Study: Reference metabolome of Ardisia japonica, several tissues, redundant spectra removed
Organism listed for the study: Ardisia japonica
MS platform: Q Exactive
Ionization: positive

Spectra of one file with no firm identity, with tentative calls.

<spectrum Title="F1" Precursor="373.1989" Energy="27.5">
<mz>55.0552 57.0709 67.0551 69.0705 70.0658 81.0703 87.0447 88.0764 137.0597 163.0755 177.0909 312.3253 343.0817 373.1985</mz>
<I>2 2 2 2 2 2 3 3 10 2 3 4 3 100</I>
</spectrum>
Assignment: Small ions: 81.0703 C6H9+.

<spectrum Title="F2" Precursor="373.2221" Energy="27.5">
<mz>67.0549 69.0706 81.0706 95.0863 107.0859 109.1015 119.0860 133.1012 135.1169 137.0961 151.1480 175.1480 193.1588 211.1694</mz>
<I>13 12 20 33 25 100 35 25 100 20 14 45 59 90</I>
<ion>"C5H7+" "C5H9+" "C6H9+" "C7H11+" "C8H11+" "C8H13+" "C9H11+" "C10H13+" "C10H15+" "C9H13O+" "C11H19+" "C13H19+" "C13H21O+" "C13H23O2+"</ion>
</spectrum>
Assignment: Likely formula C19H32O7 ([M+H]+, ion C19H33O7+). Class: Fatty Acyls. (p = 0.97).
Chance of each structure for C19H32O7 [M+H]+: 0.12 CC1=CC(=O)CC(C)(C)C1CCC(C)OC1OC(CO)C(O)C(O)C1O; 0.88 something else

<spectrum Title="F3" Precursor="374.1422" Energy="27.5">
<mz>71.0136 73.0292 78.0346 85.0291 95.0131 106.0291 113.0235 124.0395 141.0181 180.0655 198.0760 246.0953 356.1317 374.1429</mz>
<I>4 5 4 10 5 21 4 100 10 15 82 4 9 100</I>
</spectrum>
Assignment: Formula candidates: C14H25NNaO9+, score 0.52; C20H24NO4S+, score 0.47. If right, neutral C14H25NO9, [M+Na]+. If C14H25NNaO9+: peaks explained: 356.1317 C14H23NNaO8+, 246.0953 C8H17NNaO6+, 198.0760 C9H12NO4+, 180.0655 C9H10NO3+, 141.0181 C6H5O4+, 124.0395 C6H6NO2+, 113.0235 C5H5O3+, 106.0291 C6H4NO+, 95.0131 C5H3O2+, 85.0291 C4H5O2+, 78.0346 C5H4N+, 73.0292 C3H5O2+, 71.0136 C3H3O2+.

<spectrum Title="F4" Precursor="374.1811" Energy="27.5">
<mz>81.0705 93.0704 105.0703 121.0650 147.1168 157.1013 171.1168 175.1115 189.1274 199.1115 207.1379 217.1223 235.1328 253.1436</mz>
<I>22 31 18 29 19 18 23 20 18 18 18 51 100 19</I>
<ion>"C6H9+" "C7H9+" "C8H9+" "C8H9O+" "C11H15+" "C12H13+" "C13H15+" "C12H15O+" "C13H17O+" "C14H15O+" "C13H19O2+" "C14H17O2+" "C14H19O3+" "C14H21O4+"</ion>
</spectrum>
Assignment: Likely formula C17H24O8 ([M+NH4]+, ion C17H28NO8+). (p = 0.85)

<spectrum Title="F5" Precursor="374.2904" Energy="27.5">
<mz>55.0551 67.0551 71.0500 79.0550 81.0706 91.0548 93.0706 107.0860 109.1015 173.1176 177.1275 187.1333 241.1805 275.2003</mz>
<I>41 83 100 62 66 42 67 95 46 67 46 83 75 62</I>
<ion>"C4H7+" "C5H7+" "C4H7O+" "C6H7+" "C6H9+" "C7H7+" "C7H9+" "C8H11+" "C8H13+" "C9H17O3+" "C12H17O+" "C10H19O3+" "C14H25O3+" "C18H27O2+"</ion>
</spectrum>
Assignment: Likely formula C20H36O5 ([M+NH4]+, ion C20H40NO5+). (p = 0.85)

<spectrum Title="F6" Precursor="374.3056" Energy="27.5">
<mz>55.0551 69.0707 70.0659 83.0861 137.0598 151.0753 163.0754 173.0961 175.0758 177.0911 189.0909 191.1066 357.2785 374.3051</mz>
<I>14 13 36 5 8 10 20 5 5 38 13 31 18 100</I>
<ion>"C4H7+" "C5H9+" "C4H8N+" "C6H11+" "C8H9O2+" "C9H11O2+" "C10H11O2+" "C12H13O+" "C11H11O2+" "C11H13O2+" "C12H13O2+" "C12H15O2+" "C24H37O2+" "C24H40NO2+ precursor"</ion>
</spectrum>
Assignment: Likely formula C24H39NO2 ([M+H]+, ion C24H40NO2+). (p = 0.75)

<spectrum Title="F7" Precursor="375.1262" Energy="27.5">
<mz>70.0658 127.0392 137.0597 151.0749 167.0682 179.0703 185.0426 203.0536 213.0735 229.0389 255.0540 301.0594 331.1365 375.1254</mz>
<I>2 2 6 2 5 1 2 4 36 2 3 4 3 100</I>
<ion>"" "C6H7O3+" "C8H9O2+" "C9H11O2+" "C7H12NaO3+" "C10H11O3+" "C6H10NaO5+" "C6H12NaO6+" "C8H14NaO5+" "" "" "" "C13H24NaO8+" "C14H24NaO10+ precursor"</ion>
</spectrum>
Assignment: Likely formula C14H24O10 ([M+Na]+, ion C14H24NaO10+). (p = 0.83)

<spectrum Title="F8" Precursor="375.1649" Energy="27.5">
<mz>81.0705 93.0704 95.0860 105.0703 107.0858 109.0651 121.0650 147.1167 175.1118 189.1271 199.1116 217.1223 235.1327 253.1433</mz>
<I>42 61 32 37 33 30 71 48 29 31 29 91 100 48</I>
<ion>"C6H9+" "C7H9+" "C7H11+" "C8H9+" "C8H11+" "C7H9O+" "C8H9O+" "C11H15+" "C12H15O+" "C13H17O+" "C14H15O+" "C14H17O2+" "C14H19O3+" "C14H21O4+"</ion>
</spectrum>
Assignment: [M+H]+ of C17H26O9; a weak lead is CC(CC=CCC(C)C(CC(=O)O)OC(=O)CC(=O)O)C(O)CC(=O)O or something close to it. (p = 0.60).
Chance of each structure for C17H26O9 [M+H]+: 0.60 CC(CC=CCC(C)C(CC(=O)O)OC(=O)CC(=O)O)C(O)CC(=O)O; 0.40 something else

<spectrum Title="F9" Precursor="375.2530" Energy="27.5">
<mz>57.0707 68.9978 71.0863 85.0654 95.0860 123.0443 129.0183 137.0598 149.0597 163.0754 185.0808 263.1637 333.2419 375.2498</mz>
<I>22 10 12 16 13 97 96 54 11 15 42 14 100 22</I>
<ion>"C4H9+" "C3HO2+" "C5H11+" "C5H9O+" "C7H11+" "C7H7O2+" "C5H5O4+" "C8H9O2+" "C9H9O2+" "C10H11O2+" "C9H13O4+" "C16H23O3+" "C21H33O3+" "C23H35O4+ precursor"</ion>
</spectrum>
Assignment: Likely formula C23H34O4 ([M+H]+, ion C23H35O4+). (p = 0.72)

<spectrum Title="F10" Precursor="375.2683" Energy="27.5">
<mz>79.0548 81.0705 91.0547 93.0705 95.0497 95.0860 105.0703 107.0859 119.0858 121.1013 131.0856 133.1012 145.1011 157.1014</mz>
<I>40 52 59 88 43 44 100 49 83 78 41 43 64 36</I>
<ion>"C6H7+" "C6H9+" "C7H7+" "C7H9+" "C6H7O+" "C7H11+" "C8H9+" "C8H11+" "C9H11+" "C9H13+" "C10H11+" "C10H13+" "C11H13+" "C12H13+"</ion>
</spectrum>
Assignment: Ion formula probably C27H35O+. (p = 0.74).
Chance of each structure: 0.13 3-hydroxy-10'-apo-alpha-carotenal, CC(C=CC=O)=CC=CC=C(C)C=CC=C(C)C=CC1C(C)=CC(O)CC1(C)C as [M+H-H2O]+; 0.09 CC(C=CC=O)=CC=CC=C(C)C=CC=C(C)C=CC1C(C)=CC=CC1(C)C as [M+H]+ (in silico); 0.78 something else

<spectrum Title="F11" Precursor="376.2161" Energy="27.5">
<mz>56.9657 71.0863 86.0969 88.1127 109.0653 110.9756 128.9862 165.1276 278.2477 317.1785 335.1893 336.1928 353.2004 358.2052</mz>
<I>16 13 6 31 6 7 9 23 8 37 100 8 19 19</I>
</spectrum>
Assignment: Losses from the precursor: H2O to 358.2052. Small ions: 165.1276 C11H17O+, 109.0653 C7H9O+, 86.0969 C5H12N+.

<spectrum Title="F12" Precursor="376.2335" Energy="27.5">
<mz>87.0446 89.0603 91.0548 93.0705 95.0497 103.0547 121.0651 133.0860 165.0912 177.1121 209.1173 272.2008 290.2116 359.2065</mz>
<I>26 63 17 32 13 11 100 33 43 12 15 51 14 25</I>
<ion>"C4H7O2+" "C4H9O2+ from *CCOCCO" "C7H7+" "C7H9+" "C6H7O+ from *Oc1ccccc1" "C8H7+" "C8H9O+ from *CCOc1ccccc1" "C6H13O3+ from *CCOCCOCCO" "C10H13O2+ from *CCOCCOc1ccccc1" "C8H17O4+ from *CCOCCOCCOCCO" "" "" "" "C18H31O7+"</ion>
</spectrum>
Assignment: Likely OCCOCCOCCOCCOCCOCCOc1ccccc1 (C18H30O7, [M+NH4]+). (p = 0.75).
Chance of each structure for C18H30O7 [M+NH4]+: 0.75 OCCOCCOCCOCCOCCOCCOc1ccccc1; 0.25 something else

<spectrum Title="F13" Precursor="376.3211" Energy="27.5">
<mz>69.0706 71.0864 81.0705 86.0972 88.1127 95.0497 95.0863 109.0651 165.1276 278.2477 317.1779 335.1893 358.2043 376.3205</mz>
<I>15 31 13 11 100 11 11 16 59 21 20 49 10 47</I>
<ion>"C5H9+" "C5H11+" "C6H9+" "C5H12N+" "C5H14N+" "C6H7O+" "C7H11+" "C7H9O+" "C11H17O+" "C18H32NO+" "" "" "" "C24H42NO2+ precursor"</ion>
</spectrum>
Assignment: Likely formula C24H41NO2 ([M+H]+, ion C24H42NO2+). (p = 0.73)

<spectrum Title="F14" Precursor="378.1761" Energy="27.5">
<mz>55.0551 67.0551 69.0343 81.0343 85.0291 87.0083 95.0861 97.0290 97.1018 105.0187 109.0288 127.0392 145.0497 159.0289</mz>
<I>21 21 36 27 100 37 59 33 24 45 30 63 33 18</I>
<ion>"C4H7+" "C5H7+" "C4H5O+" "C5H5O+" "C4H5O2+" "C3H3O3+" "C7H11+" "C5H5O2+" "C7H13+" "C3H5O4+" "C6H5O2+" "C6H7O3+" "C6H9O4+" "C6H7O5+"</ion>
</spectrum>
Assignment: Likely formula C16H24O9 ([M+NH4]+, ion C16H28NO9+). (p = 0.73)

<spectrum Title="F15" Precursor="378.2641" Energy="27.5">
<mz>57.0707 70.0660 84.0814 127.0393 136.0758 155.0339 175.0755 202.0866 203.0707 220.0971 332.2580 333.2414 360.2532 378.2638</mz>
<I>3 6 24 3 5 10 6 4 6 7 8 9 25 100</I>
<ion>"C4H9+" "C4H8N+" "C5H10N+" "C6H7O3+" "C8H10NO+" "C7H7O4+" "C11H11O2+" "C12H12NO2+" "C12H11O3+" "C12H14NO3+" "C21H34NO2+" "" "C22H34NO3+" "C22H36NO4+ precursor"</ion>
</spectrum>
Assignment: Likely formula C22H35NO4 ([M+H]+, ion C22H36NO4+). (p = 0.84)
